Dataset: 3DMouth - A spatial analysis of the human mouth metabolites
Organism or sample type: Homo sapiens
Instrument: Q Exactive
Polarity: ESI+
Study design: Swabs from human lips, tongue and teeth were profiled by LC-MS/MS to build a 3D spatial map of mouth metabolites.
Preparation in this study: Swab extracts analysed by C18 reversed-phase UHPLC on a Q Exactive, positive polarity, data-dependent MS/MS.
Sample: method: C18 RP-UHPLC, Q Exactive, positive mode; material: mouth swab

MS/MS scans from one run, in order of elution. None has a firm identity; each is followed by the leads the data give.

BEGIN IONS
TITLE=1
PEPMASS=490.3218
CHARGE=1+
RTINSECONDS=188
103.076 999 C5H11O2+ from *CCOCCOC
89.060 858 C4H9O2+
133.086 615
147.102 395 C7H15O3+ from *CCOCCOCCOC
177.115 153
149.073 122
104.080 93
473.303 90
87.045 88 C4H7O2+
193.099 48
423.100 47
123.092 37
177.099 37
192.079 36
90.064 33
117.092 32
131.071 32
236.105 30
END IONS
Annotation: Likely COCCOCCOCCOCCOCCOCCOCCOCCOCCOCCO (C21H44O11, [M+NH4]+). Likely class: Organooxygen compounds.
Structure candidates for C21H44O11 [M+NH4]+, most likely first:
COCCOCCOCCOCCOCCOCCOCCOCCOCCOCCO: 75%
not listed: 25%

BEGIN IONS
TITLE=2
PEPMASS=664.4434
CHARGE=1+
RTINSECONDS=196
103.076 999 C5H11O2+
147.101 270 C7H15O3+
104.080 103
89.060 102 C4H9O2+
664.448 58 C30H66NO14+ (precursor)
117.093 54 C6H13O2+
133.088 54
148.105 42
87.044 31
END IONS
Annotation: Ion C30H66NO14+, likely [M+NH4]+ of C30H62O14; structure open. A better scan would help confirm this.

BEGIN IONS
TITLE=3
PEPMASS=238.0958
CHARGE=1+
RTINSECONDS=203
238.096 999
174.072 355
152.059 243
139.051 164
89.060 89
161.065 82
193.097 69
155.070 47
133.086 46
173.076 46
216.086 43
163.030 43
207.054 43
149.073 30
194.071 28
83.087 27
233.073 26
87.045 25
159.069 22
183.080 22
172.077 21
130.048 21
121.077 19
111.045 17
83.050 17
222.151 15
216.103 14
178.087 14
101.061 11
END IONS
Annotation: Mass differences fit CH5N to 207.054. By mass alone: 89.060 C4H9O2+, 87.045 C4H7O2+, 83.087 C6H11+. Often a marker: 89.060 (polyethylene glycol unit); isomers are possible.

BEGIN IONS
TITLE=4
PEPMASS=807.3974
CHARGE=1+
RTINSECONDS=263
807.397 999 C36H64NaO18+ (precursor)
155.070 11
173.083 5 C8H13O4+
END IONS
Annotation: Ion formula probably C36H64NaO18+. Another ion of the same compound would help confirm this.

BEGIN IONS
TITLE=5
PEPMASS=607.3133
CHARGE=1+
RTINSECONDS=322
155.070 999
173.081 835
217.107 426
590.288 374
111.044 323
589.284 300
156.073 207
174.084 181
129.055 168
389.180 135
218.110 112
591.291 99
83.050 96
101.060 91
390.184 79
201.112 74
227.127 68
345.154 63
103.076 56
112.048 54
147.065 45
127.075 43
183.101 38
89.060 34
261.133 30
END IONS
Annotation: Composition C28H48NO13+; not identified further. Likely class: Carboxylic acids and derivatives. The selected precursor is its M+1 isotope peak.

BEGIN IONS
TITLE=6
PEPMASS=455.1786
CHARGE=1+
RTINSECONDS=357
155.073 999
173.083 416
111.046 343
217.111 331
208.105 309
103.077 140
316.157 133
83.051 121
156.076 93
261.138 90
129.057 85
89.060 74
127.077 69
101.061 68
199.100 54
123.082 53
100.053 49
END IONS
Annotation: By mass alone: 123.082 C8H11O+, 89.060 C4H9O2+.

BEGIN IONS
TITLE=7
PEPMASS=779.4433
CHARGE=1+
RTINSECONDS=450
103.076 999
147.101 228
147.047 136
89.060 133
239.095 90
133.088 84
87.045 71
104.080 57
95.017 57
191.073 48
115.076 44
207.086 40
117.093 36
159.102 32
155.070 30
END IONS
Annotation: By mass alone: 89.060 C4H9O2+, 87.045 C4H7O2+.
